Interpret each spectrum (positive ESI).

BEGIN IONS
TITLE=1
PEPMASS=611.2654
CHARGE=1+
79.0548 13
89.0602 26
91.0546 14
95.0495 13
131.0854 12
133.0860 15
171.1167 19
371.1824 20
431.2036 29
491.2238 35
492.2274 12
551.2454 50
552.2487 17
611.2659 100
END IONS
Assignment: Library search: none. Tentative formulas, best first: C37H39O8+ (score 0.09, explains 100%). Losses from the precursor: C2H4O2 to 551.2454, C6H12O6 to 431.2036. Low-mass fragments fit 89.0602 C4H9O2+, 79.0548 C6H7+. Possible markers: 89.0602 (polyethylene glycol unit). Retention time: 271 s.

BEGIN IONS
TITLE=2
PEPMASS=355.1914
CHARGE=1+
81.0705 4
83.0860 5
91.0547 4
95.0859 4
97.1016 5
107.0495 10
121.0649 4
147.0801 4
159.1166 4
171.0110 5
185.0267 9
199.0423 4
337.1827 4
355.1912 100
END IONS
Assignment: Ion formula probably C19H31O4S+. (p = 0.79). Retention time: 270 s.
Peaks:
- 355.1912 C19H31O4S+ precursor
- 337.1827 C19H29O3S+ loss of H2O
- 199.0423 C9H11O3S+ loss of C10H20O
- 185.0267 C8H9O3S+ loss of C11H22O
- 171.0110 C7H7O3S+ loss of C12H24O
- 159.1166 C12H15+ loss of C7H16O4S
- 147.0801 C10H11O+
- 121.0649 C8H9O+
- 107.0495 C7H7O+
- 97.1016 C7H13+
- 95.0859 C7H11+
- 91.0547 C7H7+
- 83.0860 C6H11+
- 81.0705 C6H9+

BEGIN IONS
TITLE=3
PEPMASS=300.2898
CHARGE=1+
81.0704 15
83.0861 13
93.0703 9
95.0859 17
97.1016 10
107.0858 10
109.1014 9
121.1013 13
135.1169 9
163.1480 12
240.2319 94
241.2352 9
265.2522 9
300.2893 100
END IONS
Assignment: Ion formula probably C18H38NO2+. (p = 0.85). Retention time: 278 s.
Peaks:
- 300.2893 C18H38NO2+ precursor
- 265.2522 C18H33O+ loss of H2O + NH3
- 240.2319 C15H30NO+ loss of C3H8O
- 163.1480 C12H19+ loss of C6H19NO2
- 135.1169 C10H15+ loss of C8H23NO2
- 121.1013 C9H13+ loss of C9H25NO2
- 109.1014 C8H13+ loss of C10H25NO2
- 107.0858 C8H11+ loss of C10H27NO2
- 97.1016 C7H13+
- 95.0859 C7H11+
- 93.0703 C7H9+
- 83.0861 C6H11+
- 81.0704 C6H9+

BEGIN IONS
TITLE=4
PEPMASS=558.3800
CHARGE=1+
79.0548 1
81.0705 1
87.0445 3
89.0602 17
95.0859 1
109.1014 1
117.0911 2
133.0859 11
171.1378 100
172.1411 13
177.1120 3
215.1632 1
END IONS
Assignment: [M+NH4]+ of C26H52O11, probably CCCCCCCC(=O)OCCOCCOCCOCCOCCOCCOCCOCCOCCO. Class: Fatty Acyls. (p = 0.74). Retention time: 273 s.
Chance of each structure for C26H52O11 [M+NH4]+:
- 0.74 CCCCCCCC(=O)OCCOCCOCCOCCOCCOCCOCCOCCOCCO
- 0.05 CCCCC(CC)C(=O)OCCOCCOCCOCCOCCOCCOCCOCCOCCO
- 0.21 not listed
Peaks:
- 171.1378 C10H19O2+ from *CCOC(=O)CCCCCCC
- 89.0602 C4H9O2+ from *CCOCCO

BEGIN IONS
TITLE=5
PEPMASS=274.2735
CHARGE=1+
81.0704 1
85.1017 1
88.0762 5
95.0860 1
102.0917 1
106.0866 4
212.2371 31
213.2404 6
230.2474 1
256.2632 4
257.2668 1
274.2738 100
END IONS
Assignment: Tentatively Lauryldiethanolamine, CCCCCCCCCCCCN(CCO)CCO or a related isomer (C16H35NO2, [M+H]+). (p = 0.68). Retention time: 279 s.
Chance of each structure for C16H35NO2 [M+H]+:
- 0.68 Lauryldiethanolamine, CCCCCCCCCCCCN(CCO)CCO
- 0.32 not listed
Peaks:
- 274.2738 C16H36NO2+ precursor
- 256.2632 C16H34NO+ loss of H2O
- 212.2371 C14H30N+ loss of C2H6O2
- 106.0866 C4H12NO2+ loss of C12H24
- 102.0917 C5H12NO+ loss of C11H24O
- 88.0762 C4H10NO+ loss of C12H26O

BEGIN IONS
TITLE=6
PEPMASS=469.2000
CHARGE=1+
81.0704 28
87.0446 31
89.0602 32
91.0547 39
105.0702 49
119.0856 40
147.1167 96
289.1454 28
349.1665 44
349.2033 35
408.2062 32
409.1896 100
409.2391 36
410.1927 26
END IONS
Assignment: Ion formula probably C21H34NaO10+. This ion alone may not settle the call. (p = 0.70). Retention time: 267 s.
Peaks:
- 409.1896 C21H29O8+ loss of H5NaO2
- 349.2033 C20H29O5+ loss of CH5NaO5
- 147.1167 C11H15+
- 119.0856 C9H11+
- 105.0702 C8H9+
- 91.0547 C7H7+
- 89.0602 C4H9O2+
- 87.0446 C4H7O2+
- 81.0704 C6H9+

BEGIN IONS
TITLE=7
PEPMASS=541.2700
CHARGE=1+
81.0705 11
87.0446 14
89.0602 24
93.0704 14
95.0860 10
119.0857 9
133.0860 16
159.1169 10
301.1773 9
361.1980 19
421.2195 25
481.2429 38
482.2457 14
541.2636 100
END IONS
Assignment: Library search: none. Formula: undetermined. Low-mass fragments fit 89.0602 C4H9O2+, 87.0446 C4H7O2+, 81.0705 C6H9+. Possible markers: 89.0602 (polyethylene glycol unit). Retention time: 269 s.

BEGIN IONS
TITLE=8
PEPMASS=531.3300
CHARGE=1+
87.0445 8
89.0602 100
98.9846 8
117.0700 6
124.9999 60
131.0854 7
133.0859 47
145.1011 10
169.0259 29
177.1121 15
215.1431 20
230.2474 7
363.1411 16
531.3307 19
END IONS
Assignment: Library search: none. Formula: undetermined. Low-mass fragments fit 89.0602 C4H9O2+, 87.0445 C4H7O2+. Possible markers: 89.0602 (polyethylene glycol unit). Retention time: 277 s.

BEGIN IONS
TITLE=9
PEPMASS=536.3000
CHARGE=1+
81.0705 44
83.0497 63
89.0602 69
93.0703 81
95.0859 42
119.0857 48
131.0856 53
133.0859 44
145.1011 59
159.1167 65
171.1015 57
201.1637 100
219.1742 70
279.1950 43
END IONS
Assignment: Likely formula C25H42O11 ([M+NH4]+, ion C25H46NO11+). A better scan would help confirm this. (p = 0.71). Retention time: 270 s.
Peaks:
- 279.1950 C17H27O3+
- 219.1742 C15H23O+
- 201.1637 C15H21+
- 171.1015 C9H15O3+
- 159.1167 C12H15+
- 145.1011 C11H13+
- 131.0856 C10H11+
- 119.0857 C9H11+
- 95.0859 C7H11+
- 93.0703 C7H9+
- 89.0602 C4H9O2+
- 83.0497 C5H7O+
- 81.0705 C6H9+

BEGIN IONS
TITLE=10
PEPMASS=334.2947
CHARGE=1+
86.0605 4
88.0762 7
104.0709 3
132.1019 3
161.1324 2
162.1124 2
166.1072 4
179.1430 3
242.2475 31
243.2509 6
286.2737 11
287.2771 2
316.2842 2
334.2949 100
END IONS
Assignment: Likely formula C18H39NO4 ([M+H]+, ion C18H40NO4+). (p = 0.85). Retention time: 276 s.
Chance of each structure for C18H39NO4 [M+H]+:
- 0.12 CCCCCCCCCCCC[N+]([O-])(CCO)CCOCCO (in silico)
- 0.12 3-[2,3-dihydroxypropyl(dodecyl)amino]propane-1,2-diol, CCCCCCCCCCCCN(CC(O)CO)CC(O)CO
- 0.76 not listed
Peaks:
- 334.2949 C18H40NO4+ precursor
- 316.2842 C18H38NO3+ loss of H2O
- 286.2737 C17H36NO2+ loss of CH4O2
- 242.2475 C15H32NO+ loss of C3H8O3
- 179.1430 C12H19O+ loss of C6H21NO3
- 166.1072 C6H16NO4+ loss of C12H24
- 162.1124 C7H16NO3+ loss of C11H24O
- 161.1324 C12H17+ loss of C6H23NO4
- 132.1019 C6H14NO2+
- 104.0709 C4H10NO2+
- 88.0762 C4H10NO+
- 86.0605 C4H8NO+

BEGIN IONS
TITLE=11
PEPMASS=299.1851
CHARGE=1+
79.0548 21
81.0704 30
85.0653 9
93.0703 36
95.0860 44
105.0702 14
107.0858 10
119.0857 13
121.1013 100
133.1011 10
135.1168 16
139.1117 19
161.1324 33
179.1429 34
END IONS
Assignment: Likely formula C16H26O5 ([M+H]+, ion C16H27O5+). (p = 0.73). Retention time: 267 s.
Peaks:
- 179.1429 C12H19O+ loss of C4H8O4
- 161.1324 C12H17+ loss of C4H10O5
- 139.1117 C9H15O+ loss of C7H12O4
- 135.1168 C10H15+ loss of C6H12O5
- 121.1013 C9H13+ loss of C7H14O5
- 119.0857 C9H11+ loss of C7H16O5
- 107.0858 C8H11+ loss of C8H16O5
- 105.0702 C8H9+ loss of C8H18O5
- 95.0860 C7H11+
- 93.0703 C7H9+
- 85.0653 C5H9O+
- 81.0704 C6H9+
- 79.0548 C6H7+

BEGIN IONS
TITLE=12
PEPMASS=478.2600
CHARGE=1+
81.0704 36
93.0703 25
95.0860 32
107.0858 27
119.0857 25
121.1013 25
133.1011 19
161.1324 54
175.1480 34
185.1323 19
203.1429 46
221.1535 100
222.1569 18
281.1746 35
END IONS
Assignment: Ion formula probably C22H40NO10+. The call may need more than this one scan. (p = 0.56). Retention time: 267 s.
Peaks:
- 281.1746 C16H25O4+ loss of C6H15NO6
- 221.1535 C14H21O2+
- 203.1429 C14H19O+
- 185.1323 C14H17+
- 175.1480 C13H19+
- 161.1324 C12H17+
- 121.1013 C9H13+
- 119.0857 C9H11+
- 107.0858 C8H11+
- 95.0860 C7H11+
- 93.0703 C7H9+
- 81.0704 C6H9+

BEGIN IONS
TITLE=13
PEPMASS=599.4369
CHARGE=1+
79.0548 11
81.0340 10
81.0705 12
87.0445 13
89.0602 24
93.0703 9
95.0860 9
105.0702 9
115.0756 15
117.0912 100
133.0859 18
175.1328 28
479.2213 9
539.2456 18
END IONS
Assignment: Ion formula probably C30H63O11+. This ion alone may not settle the call. (p = 0.74). Retention time: 269 s.
Peaks:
- 175.1328 C9H19O3+
- 117.0912 C6H13O2+
- 115.0756 C6H11O2+
- 105.0702 C8H9+
- 95.0860 C7H11+
- 93.0703 C7H9+
- 89.0602 C4H9O2+
- 87.0445 C4H7O2+
- 81.0705 C6H9+
- 81.0340 C5H5O+
- 79.0548 C6H7+

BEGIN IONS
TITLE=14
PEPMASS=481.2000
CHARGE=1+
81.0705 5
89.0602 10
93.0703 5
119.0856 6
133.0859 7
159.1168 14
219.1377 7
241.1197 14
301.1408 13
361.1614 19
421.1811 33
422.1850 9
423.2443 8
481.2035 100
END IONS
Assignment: Likely formula C22H34O10 ([M+Na]+, ion C22H34NaO10+). This ion alone may not settle the call. (p = 0.86). Retention time: 277 s.
Peaks:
- 481.2035 C22H34NaO10+ precursor
- 421.1811 C20H30NaO8+ loss of C2H4O2
- 301.1408 C16H22NaO4+ loss of C6H12O6
- 241.1197 C14H18NaO2+
- 159.1168 C12H15+
- 119.0856 C9H11+
- 93.0703 C7H9+
- 89.0602 C4H9O2+
- 81.0705 C6H9+

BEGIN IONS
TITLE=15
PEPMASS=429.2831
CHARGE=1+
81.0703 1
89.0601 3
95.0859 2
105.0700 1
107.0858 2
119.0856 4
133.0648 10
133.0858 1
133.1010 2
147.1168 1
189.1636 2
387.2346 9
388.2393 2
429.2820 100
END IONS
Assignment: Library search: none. Tentative formulas, best first: C23H41O7+ (score 0.33, explains 92%). Losses from the precursor: C3H6 to 387.2346. Low-mass fragments fit 89.0601 C4H9O2+. Possible markers: 89.0601 (polyethylene glycol unit). Retention time: 271 s.

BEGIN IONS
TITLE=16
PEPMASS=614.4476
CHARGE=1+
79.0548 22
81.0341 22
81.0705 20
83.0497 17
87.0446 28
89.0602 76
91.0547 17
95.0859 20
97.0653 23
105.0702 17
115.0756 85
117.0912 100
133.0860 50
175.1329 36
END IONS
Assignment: Ion formula probably C30H64NO11+. The call may need more than this one scan. (p = 0.60). Retention time: 277 s.
Chance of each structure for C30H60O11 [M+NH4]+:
- 0.35 CCCCCCCCCCCC(=O)OCCOCCOCCOCCOCCOCCOCCOCCOCCO
- 0.65 not listed
Peaks:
- 175.1329 C9H19O3+
- 117.0912 C6H13O2+
- 115.0756 C6H11O2+
- 105.0702 C8H9+
- 97.0653 C6H9O+
- 95.0859 C7H11+
- 91.0547 C7H7+
- 89.0602 C4H9O2+
- 87.0446 C4H7O2+
- 83.0497 C5H7O+
- 81.0705 C6H9+
- 81.0341 C5H5O+
- 79.0548 C6H7+

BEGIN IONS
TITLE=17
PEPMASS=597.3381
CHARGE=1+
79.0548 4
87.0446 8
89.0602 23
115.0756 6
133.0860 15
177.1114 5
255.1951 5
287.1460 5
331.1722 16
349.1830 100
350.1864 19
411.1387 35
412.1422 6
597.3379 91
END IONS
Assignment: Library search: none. Formula: undetermined. Low-mass fragments fit 89.0602 C4H9O2+, 87.0446 C4H7O2+. Possible markers: 89.0602 (polyethylene glycol unit). Retention time: 278 s.

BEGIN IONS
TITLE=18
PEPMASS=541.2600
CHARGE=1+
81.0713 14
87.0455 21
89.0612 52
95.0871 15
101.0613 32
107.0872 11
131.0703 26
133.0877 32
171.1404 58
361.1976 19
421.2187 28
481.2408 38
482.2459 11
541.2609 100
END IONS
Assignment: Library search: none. Formula: undetermined. Losses from the precursor: C2H4O2 to 481.2408, C6H12O6 to 361.1976. Low-mass fragments fit 107.0872 C8H11+, 101.0613 C5H9O2+, 95.0871 C7H11+, 89.0612 C4H9O2+, 87.0455 C4H7O2+, 81.0713 C6H9+. Possible markers: 89.0612 (polyethylene glycol unit). Retention time: 274 s.

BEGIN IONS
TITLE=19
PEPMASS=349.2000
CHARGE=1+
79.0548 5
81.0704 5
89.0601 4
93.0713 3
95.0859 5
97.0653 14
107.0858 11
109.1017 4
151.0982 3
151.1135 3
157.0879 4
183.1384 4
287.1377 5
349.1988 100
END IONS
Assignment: Ion formula probably C20H29O5+. (p = 0.69). Retention time: 269 s.
Peaks:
- 349.1988 C20H29O5+ precursor
- 183.1384 C11H19O2+ loss of C9H10O3
- 157.0879 C8H13O3+ loss of C12H16O2
- 151.1135 C10H15O+ loss of C10H14O4
- 151.0982 C6H15O4+ loss of C14H14O
- 109.1017 C8H13+
- 107.0858 C8H11+
- 97.0653 C6H9O+
- 95.0859 C7H11+
- 93.0713 C7H9+
- 81.0704 C6H9+
- 79.0548 C6H7+

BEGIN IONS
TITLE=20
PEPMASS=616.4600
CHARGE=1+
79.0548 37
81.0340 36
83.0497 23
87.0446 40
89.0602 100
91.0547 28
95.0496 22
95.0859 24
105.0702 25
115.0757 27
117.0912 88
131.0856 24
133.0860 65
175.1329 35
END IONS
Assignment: [M+NH4]+ of C30H62O11; probably PPG (10), CC(O)COC(C)COC(C)COC(C)COC(C)COC(C)COC(C)COC(C)COC(C)COC(C)CO or a near isomer. Class: Organooxygen compounds. A better scan would help confirm this. (p = 0.82). Retention time: 273 s.
Chance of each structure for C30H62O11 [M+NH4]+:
- 0.39 PPG (10), CC(O)COC(C)COC(C)COC(C)COC(C)COC(C)COC(C)COC(C)COC(C)COC(C)CO
- 0.08 CC(O)COC(C)COC(C)COC(C)COC(C)COCC(C)OCC(C)OCC(C)OCC(C)OCC(C)O
- 0.53 not listed
Peaks:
- 175.1329 C9H19O3+
- 131.0856 C10H11+
- 117.0912 C6H13O2+
- 115.0757 C6H11O2+
- 105.0702 C8H9+
- 95.0859 C7H11+
- 95.0496 C6H7O+
- 91.0547 C7H7+
- 89.0602 C4H9O2+
- 87.0446 C4H7O2+
- 83.0497 C5H7O+
- 81.0340 C5H5O+
- 79.0548 C6H7+

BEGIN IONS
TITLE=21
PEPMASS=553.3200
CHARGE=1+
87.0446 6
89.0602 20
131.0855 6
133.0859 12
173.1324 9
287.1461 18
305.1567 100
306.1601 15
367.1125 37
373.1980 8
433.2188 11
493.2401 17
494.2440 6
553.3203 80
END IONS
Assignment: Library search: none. Formula: undetermined. Low-mass fragments fit 89.0602 C4H9O2+, 87.0446 C4H7O2+. Possible markers: 89.0602 (polyethylene glycol unit). Retention time: 278 s.

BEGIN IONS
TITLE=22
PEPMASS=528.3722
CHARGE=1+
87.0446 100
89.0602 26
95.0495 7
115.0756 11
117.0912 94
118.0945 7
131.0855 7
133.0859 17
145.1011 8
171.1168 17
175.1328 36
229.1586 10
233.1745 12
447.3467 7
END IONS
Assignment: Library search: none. Formula: undetermined. Low-mass fragments fit 89.0602 C4H9O2+, 87.0446 C4H7O2+. Possible markers: 89.0602 (polyethylene glycol unit). Retention time: 272 s.

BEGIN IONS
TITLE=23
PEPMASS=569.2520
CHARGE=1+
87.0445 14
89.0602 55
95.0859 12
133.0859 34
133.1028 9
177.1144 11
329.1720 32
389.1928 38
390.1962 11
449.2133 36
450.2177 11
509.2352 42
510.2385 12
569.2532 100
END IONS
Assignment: Likely formula C26H42O12 ([M+Na]+, ion C26H42NaO12+). This ion alone may not settle the call. (p = 0.86). Retention time: 274 s.
Peaks:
- 569.2532 C26H42NaO12+ precursor
- 509.2352 C24H38NaO10+ loss of C2H4O2
- 389.1928 C20H30NaO6+ loss of C6H12O6
- 329.1720 C18H26NaO4+
- 95.0859 C7H11+
- 89.0602 C4H9O2+
- 87.0445 C4H7O2+

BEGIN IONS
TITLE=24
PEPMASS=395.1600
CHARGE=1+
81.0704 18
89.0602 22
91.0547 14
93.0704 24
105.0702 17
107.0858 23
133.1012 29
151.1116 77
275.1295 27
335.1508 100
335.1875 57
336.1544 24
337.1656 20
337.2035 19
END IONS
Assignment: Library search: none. Formula: undetermined. Low-mass fragments fit 89.0602 C4H9O2+, 81.0704 C6H9+. Possible markers: 89.0602 (polyethylene glycol unit). Retention time: 272 s.

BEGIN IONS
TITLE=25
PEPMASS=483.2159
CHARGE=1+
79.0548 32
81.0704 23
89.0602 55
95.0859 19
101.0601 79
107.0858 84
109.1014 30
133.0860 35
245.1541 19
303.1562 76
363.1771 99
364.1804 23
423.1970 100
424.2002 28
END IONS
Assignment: Likely formula C22H36O10 ([M+Na]+, ion C22H36NaO10+). (p = 0.82). Retention time: 268 s.
Peaks:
- 423.1970 C20H32NaO8+ loss of C2H4O2
- 303.1562 C16H24NaO4+ loss of C6H12O6
- 109.1014 C8H13+
- 107.0858 C8H11+
- 101.0601 C5H9O2+
- 95.0859 C7H11+
- 89.0602 C4H9O2+
- 81.0704 C6H9+
- 79.0548 C6H7+

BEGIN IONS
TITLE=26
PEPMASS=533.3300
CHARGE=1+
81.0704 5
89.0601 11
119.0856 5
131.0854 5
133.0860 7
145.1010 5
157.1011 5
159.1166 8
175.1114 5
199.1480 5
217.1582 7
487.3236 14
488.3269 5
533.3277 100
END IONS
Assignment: Ion formula probably C27H49O10+. The call may need more than this one scan. (p = 0.52). Retention time: 272 s.
Peaks:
- 533.3277 C27H49O10+ precursor
- 487.3236 C26H47O8+ loss of CH2O2
- 217.1582 C15H21O+
- 199.1480 C15H19+
- 175.1114 C12H15O+
- 159.1166 C12H15+
- 157.1011 C12H13+
- 145.1010 C11H13+
- 131.0854 C10H11+
- 119.0856 C9H11+
- 89.0601 C4H9O2+
- 81.0704 C6H9+

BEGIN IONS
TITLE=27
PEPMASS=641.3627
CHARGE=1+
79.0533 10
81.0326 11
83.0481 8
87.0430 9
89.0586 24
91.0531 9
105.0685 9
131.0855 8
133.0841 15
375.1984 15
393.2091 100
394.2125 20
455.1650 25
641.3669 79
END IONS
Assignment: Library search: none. Formula: undetermined. Low-mass fragments fit 89.0586 C4H9O2+, 87.0430 C4H7O2+. Possible markers: 89.0586 (polyethylene glycol unit). Retention time: 278 s.

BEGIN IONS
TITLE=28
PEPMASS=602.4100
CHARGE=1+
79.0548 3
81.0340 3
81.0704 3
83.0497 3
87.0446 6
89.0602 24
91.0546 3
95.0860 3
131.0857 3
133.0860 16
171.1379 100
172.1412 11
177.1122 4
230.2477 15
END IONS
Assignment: Tentatively CCCCCCCC(=O)OCCOCCOCCOCCOCCOCCOCCOCCOCCOCCO (C28H56O12, [M+NH4]+). A better scan would help confirm this. (p = 0.51). Retention time: 275 s.
Chance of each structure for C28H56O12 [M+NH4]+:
- 0.51 CCCCCCCC(=O)OCCOCCOCCOCCOCCOCCOCCOCCOCCOCCO
- 0.15 CCCCC(CC)C(=O)OCCOCCOCCOCCOCCOCCOCCOCCOCCOCCO
- 0.34 not listed
Peaks:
- 230.2477 C14H32NO+
- 171.1379 C10H19O2+
- 89.0602 C4H9O2+
- 87.0446 C4H7O2+

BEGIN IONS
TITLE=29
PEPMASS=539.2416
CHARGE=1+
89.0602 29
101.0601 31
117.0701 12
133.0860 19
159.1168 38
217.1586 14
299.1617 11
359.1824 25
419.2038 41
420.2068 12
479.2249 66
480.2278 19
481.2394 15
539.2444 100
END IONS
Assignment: Likely formula C25H40O11 ([M+Na]+, ion C25H40NaO11+). This ion alone may not settle the call. (p = 0.89). Retention time: 277 s.
Peaks:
- 539.2444 C25H40NaO11+ precursor
- 479.2249 C23H36NaO9+ loss of C2H4O2
- 359.1824 C19H28NaO5+ loss of C6H12O6
- 299.1617 C17H24NaO3+
- 159.1168 C12H15+
- 117.0701 C9H9+
- 101.0601 C5H9O2+
- 89.0602 C4H9O2+

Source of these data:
Sample origin: Homo sapiens
Mass spectrometer: Q Exactive
Preparation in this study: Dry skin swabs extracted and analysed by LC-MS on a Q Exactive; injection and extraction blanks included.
Study design: Skin swabs from the left hip of two human corpses were collected at multiple time points during a forensic decomposition study. The design follows days since placement and the transition before and after body rupture.
Material: skin swab, left hip (dry swab)
Time: 6 days since placement
Clinical group: post rupture
Project: Swabs from Forensics Body Decomposition Project
